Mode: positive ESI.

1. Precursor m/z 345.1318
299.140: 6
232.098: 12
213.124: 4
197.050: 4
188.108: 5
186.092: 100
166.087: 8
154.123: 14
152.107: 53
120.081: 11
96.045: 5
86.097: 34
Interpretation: By mass alone: 154.123 C9H16NO+, 152.107 C9H14NO+, 120.081 C8H10N+, 86.097 C5H12N+. Observed at 710 s.

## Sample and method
Source given for the study: cereal vinegar sediment (food)
Acquired on: Q Exactive HF-X
Extract: 80% methanol
Method: positive mode, HSS T3, Q Exactive HF-X
Material: cereal vinegar sediment
Project: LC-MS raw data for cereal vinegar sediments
Tags: cereal vinegar sediment, LC-MS
MassIVE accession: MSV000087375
